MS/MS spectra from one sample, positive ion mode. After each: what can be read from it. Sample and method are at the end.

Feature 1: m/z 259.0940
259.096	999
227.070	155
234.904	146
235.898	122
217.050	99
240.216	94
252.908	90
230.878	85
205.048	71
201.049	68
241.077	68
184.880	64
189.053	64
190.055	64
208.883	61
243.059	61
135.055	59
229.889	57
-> Composition C15H15O4+; not identified further. This scan alone may not settle the call. tR 12.1 min.

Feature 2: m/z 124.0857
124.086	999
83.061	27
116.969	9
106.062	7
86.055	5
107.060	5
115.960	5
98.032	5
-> Composition C6H10N3+; not identified further. This scan alone may not settle the call. tR 12.1 min.
Peak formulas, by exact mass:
124.086 = C6H10N3+ (precursor)
107.060 = C6H7N2+
83.061 = C4H7N2+

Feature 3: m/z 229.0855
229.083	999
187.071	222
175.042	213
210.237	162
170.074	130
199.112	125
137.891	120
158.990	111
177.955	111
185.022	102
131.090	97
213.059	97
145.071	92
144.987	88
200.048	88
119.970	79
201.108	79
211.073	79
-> Composition C14H13O3+; not identified further. This scan alone may not settle the call. tR 12.1 min.

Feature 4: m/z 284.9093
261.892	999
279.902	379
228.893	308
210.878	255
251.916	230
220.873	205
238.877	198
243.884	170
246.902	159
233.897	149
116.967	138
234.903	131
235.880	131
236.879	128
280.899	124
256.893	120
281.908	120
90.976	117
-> Likely inorganic or metal-containing ion. This scan alone may not settle the call. tR 12.2 min.

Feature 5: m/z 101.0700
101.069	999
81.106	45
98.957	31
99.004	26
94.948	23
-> Tentative composition C4H9N2O+. This scan alone may not settle the call. tR 12.3 min.

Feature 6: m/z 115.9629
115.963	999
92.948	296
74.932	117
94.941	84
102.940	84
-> Likely inorganic or metal-containing ion. This scan alone may not settle the call. tR 12.4 min.

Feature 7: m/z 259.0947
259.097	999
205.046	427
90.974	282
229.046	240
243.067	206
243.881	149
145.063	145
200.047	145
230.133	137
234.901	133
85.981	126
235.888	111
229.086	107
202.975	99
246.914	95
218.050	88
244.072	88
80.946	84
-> Composition C15H15O4+; not identified further. This scan alone may not settle the call. tR 12.5 min.

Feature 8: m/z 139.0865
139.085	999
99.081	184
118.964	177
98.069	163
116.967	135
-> Tentative composition C7H11N2O+. tR 12.5 min.

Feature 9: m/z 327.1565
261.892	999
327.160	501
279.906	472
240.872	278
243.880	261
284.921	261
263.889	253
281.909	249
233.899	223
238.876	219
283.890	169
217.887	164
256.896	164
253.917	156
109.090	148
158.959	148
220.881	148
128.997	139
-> Tentative composition C20H23O4+. This scan alone may not settle the call. Some main peaks are unassigned, so the spectrum may be mixed. tR 12.6 min.

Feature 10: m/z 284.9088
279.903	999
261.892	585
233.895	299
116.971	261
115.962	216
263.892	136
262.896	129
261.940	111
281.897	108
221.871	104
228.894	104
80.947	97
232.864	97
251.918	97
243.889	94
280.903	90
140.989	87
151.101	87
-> Likely inorganic or metal-containing ion. This scan alone may not settle the call. tR 12.6 min.

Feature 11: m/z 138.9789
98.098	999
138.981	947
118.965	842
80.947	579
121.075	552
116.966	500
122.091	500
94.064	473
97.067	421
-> Likely inorganic or metal-containing ion. This scan alone may not settle the call. tR 12.7 min.

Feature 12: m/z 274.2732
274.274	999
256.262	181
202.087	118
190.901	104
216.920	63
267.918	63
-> Tentative composition C16H36NO2+. tR 12.9 min.

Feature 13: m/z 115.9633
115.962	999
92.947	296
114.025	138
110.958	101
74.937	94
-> Likely inorganic or metal-containing ion. This scan alone may not settle the call. tR 12.9 min.

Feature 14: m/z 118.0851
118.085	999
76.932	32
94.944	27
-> Tentative composition C5H12NO2+. This scan alone may not settle the call. tR 12.9 min.

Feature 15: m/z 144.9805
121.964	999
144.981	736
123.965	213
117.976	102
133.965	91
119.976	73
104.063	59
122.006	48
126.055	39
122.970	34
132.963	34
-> Likely inorganic or metal-containing ion. tR 13.0 min.

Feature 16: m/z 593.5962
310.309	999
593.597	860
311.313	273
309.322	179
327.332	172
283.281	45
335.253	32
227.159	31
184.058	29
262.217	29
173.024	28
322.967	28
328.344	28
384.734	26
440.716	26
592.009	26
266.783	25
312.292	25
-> Tentatively CCCCCCCCCCCCCCCCCC(=O)NCCNC(=O)CCCCCCCCCCCCCCCCC or a related isomer (C38H76N2O2, [M+H]+). This scan alone may not settle the call. tR 13.0 min.
Structure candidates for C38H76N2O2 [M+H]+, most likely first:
CCCCCCCCCCCCCCCCCC(=O)NCCNC(=O)CCCCCCCCCCCCCCCCC: 61%
N-(2-aminoethyl)-N-octadecanoyloctadecanamide, CCCCCCCCCCCCCCCCCC(=O)N(CCN)C(=O)CCCCCCCCCCCCCCCCC: 4%
something else: 35%
Peak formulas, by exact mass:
593.597 = C38H77N2O2+ (precursor)
327.332 = C20H43N2O+
310.309 = C20H40NO+
309.322 = C20H41N2+

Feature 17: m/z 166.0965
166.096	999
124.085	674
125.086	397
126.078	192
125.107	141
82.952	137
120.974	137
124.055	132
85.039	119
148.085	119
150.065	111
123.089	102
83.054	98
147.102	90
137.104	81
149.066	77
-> Tentative composition C8H12N3O+. This scan alone may not settle the call. tR 13.0 min.

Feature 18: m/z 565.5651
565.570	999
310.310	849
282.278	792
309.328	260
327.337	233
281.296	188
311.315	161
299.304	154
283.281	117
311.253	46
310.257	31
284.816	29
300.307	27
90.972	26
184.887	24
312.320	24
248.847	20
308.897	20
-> Tentative formulas, best first: C36H73N2O2+ (score 0.41, explains 64%). tR 13.0 min.

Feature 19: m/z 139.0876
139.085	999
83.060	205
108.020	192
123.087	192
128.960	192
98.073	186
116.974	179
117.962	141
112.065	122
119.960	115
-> Tentative composition C7H11N2O+. This scan alone may not settle the call. tR 13.2 min.

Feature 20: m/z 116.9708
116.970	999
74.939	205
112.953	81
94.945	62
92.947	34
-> Likely inorganic or metal-containing ion. tR 13.3 min.

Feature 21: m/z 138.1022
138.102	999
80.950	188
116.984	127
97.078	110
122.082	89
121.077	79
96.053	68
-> Tentative composition C7H12N3+. tR 13.4 min.

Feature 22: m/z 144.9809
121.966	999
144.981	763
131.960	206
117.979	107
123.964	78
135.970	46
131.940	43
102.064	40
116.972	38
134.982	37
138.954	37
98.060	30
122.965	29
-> Likely inorganic or metal-containing ion. tR 13.5 min.

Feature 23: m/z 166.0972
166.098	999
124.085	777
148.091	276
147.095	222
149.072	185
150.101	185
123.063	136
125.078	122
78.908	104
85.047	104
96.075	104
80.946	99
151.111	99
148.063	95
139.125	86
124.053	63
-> Composition C8H12N3O+; not identified further. This scan alone may not settle the call. tR 13.5 min.

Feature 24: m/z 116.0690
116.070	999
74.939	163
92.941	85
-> Tentative composition C5H10NO2+. tR 13.5 min.

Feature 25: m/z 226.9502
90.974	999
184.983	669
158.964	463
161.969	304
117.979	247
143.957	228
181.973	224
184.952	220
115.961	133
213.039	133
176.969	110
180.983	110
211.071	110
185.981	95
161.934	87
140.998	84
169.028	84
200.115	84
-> Likely inorganic or metal-containing ion. tR 13.5 min.

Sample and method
Organism or sample type: Citrus sinensis
MS platform: maXis 4G
Preparation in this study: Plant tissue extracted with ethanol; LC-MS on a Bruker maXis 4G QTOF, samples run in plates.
Run details: material: Leaf; genotype: rootstock: Swingle; hlb disease rating: 5; strain: Valencia
Study: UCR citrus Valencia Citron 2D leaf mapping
